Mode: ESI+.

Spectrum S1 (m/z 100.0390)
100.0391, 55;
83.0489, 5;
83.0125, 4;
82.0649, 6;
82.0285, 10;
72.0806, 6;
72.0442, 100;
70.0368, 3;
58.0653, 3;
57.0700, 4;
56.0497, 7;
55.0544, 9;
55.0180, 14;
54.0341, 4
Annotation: Tentatively Succinimide, O=C1CCC(=O)N1 (C4H5NO2, [M+H]+). RT 3 s.
Peaks: 55.0180 = C3H3O+ (loss of CH3NO) | 56.0497 = C3H6N+ (loss of CO2) | 72.0442 = C3H6NO+ (loss of CO) | 82.0285 = C4H4NO+ (loss of H2O) | 83.0125 = C4H3O2+ (loss of NH3) | 100.0391 = C4H6NO2+ (precursor)
Chance of each structure for C4H5NO2 [M+H]+: Succinimide, O=C1CCC(=O)N1: 56% | 5-iminooxolan-2-one, N=C1CCC(=O)O1: 12% | something else: 32%

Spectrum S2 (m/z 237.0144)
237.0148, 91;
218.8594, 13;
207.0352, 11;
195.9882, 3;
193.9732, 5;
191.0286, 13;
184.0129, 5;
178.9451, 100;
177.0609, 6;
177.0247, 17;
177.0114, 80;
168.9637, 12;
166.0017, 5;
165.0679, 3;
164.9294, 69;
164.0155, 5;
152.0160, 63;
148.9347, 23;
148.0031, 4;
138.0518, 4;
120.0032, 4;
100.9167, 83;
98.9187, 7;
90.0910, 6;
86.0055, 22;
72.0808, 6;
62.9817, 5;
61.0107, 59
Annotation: C10H9N2OS2+; most likely C10H8N2OS2 as [M+H]+. No structure assigned. RT 14 s.

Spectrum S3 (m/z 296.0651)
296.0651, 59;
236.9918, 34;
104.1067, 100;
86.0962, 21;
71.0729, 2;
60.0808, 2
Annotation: Likely Glycero-3-phosphocholine, C[N+](C)(C)CCOP(=O)([O-])OCC(O)CO (C8H20NO6P, [M+K]+). RT 15 s.
Peaks: 86.0962 = C5H12N+ | 104.1067 = C5H14NO+ choline | 236.9918 = C5H11KO6P+ (piece *CCOP(=O)([O-])OCC(O)CO) | 296.0651 = C8H20KNO6P+ (precursor)
Chance of each structure for C8H20NO6P [M+K]+: Glycero-3-phosphocholine, C[N+](C)(C)CCOP(=O)([O-])OCC(O)CO: 87% | something else: 13%

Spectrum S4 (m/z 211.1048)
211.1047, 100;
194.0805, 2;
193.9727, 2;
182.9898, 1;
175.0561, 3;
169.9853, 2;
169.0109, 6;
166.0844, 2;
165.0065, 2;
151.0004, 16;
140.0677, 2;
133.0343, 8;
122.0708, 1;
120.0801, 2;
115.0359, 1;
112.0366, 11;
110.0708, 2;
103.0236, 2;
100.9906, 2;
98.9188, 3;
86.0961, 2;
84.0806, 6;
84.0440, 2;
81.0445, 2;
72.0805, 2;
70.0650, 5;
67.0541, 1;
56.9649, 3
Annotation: Best ion formula, uncertain: C8H16N2NaO3+. A better scan would help confirm this. RT 19 s.

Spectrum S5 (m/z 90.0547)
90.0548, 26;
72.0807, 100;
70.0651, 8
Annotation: Best ion formula, uncertain: C3H8NO2+. Some main peaks are unassigned, so the spectrum may be mixed. RT 22 s.

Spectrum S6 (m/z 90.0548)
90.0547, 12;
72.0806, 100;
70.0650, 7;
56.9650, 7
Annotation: Best ion formula, uncertain: C3H8NO2+. Possibly formed in the source. Some main peaks are unassigned, so the spectrum may be mixed. RT 33 s.

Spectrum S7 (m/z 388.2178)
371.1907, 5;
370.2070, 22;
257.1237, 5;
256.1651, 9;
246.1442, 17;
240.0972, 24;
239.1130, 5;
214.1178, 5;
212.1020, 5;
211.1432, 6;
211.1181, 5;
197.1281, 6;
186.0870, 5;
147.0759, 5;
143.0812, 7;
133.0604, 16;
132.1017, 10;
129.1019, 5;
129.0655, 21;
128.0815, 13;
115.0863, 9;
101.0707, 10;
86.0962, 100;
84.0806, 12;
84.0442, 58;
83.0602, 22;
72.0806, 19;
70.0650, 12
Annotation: Tentatively Gln-Gln-Leu, CC(C)CC(NC(=O)C(CCC(N)=O)NC(=O)C(N)CCC(N)=O)C(=O)O or a related isomer (C16H29N5O6, [M+H]+). RT 36 s.
Peaks: 70.0650 = C4H8N+ | 72.0806 = C4H10N+ | 83.0602 = C4H7N2+ | 84.0442 = C4H6NO+ | 84.0806 = C5H10N+ | 86.0962 = C5H12N+ | 101.0707 = C4H9N2O+ | 115.0863 = C5H11N2O+ | 128.0815 = C5H10N3O+ | 129.0655 = C5H9N2O2+ | 129.1019 = C6H13N2O+ | 132.1017 = C6H14NO2+ | 133.0604 = C4H9N2O3+ | 143.0812 = C6H11N2O2+ | 147.0759 = C5H11N2O3+ | 186.0870 = C7H12N3O3+ | 197.1281 = C10H17N2O2+ | 211.1181 = C9H15N4O2+ | 211.1432 = C11H19N2O2+ | 212.1020 = C9H14N3O3+ | 214.1178 = C9H16N3O3+ | 239.1130 = C10H15N4O3+ | 240.0972 = C10H14N3O4+ | 246.1442 = C10H20N3O4+ | 256.1651 = C12H22N3O3+ | 257.1237 = C10H17N4O4+ | 370.2070 = C16H28N5O5+ (loss of H2O) | 371.1907 = C16H27N4O6+ (loss of NH3)
Chance of each structure for C16H29N5O6 [M+H]+: Gln-Gln-Leu, CC(C)CC(NC(=O)C(CCC(N)=O)NC(=O)C(N)CCC(N)=O)C(=O)O: 43% | Gln-Gln-Ile, CCC(C)C(NC(=O)C(CCC(N)=O)NC(=O)C(N)CCC(N)=O)C(=O)O: 10% | something else: 47%

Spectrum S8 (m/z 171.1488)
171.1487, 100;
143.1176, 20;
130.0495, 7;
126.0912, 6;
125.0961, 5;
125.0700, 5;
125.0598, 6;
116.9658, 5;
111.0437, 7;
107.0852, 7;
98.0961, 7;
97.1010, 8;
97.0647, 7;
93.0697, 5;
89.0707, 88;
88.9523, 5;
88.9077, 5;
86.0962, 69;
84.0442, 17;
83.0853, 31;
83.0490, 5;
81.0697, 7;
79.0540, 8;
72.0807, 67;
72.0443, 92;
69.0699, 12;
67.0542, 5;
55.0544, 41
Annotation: C9H19N2O+; most likely C9H18N2O as [M+H]+. No structure assigned. RT 38 s.
Peaks: 55.0544 = C4H7+ | 67.0542 = C5H7+ | 69.0699 = C5H9+ | 72.0443 = C3H6NO+ (loss of C6H13N) | 72.0807 = C4H10N+ (loss of C5H9NO) | 79.0540 = C6H7+ (loss of C3H12N2O) | 81.0697 = C6H9+ (loss of C3H10N2O) | 83.0490 = C5H7O+ (loss of C4H12N2) | 83.0853 = C6H11+ (loss of C3H8N2O) | 84.0442 = C4H6NO+ (loss of C5H13N) | 86.0962 = C5H12N+ (loss of C4H7NO) | 89.0707 = C3H9N2O+ (loss of C6H10) | 93.0697 = C7H9+ (loss of C2H10N2O) | 97.0647 = C6H9O+ (loss of C3H10N2) | 97.1010 = C7H13+ (loss of C2H6N2O) | 98.0961 = C6H12N+ (loss of C3H7NO) | 107.0852 = C8H11+ (loss of CH8N2O) | 125.0961 = C8H13O+ (loss of CH6N2) | 126.0912 = C7H12NO+ (loss of C2H7N) | 143.1176 = C7H15N2O+ (loss of C2H4) | 171.1487 = C9H19N2O+ (precursor)
Chance of each structure for C9H18N2O [M+H]+: 3-Cyclohexyl-1,1-dimethylurea, CN(C)C(=O)NC1CCCCC1: 15% | [(E)-hex-2-enyl] N,N-dimethylcarbamimidate, CCCC=CCOC(=N)N(C)C: 4% | something else: 81%

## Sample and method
Organism: Mus musculus
MS platform: Q Exactive
Preparation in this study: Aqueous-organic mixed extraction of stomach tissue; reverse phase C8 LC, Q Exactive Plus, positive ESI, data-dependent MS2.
Run details: stomach position: middle; material: stomach tissue; health: uninfected; time: 89 days; method: C8 reverse phase, positive ESI, Q Exactive Plus, ddMS2
Dataset: Mice GIMap Stomach Positive
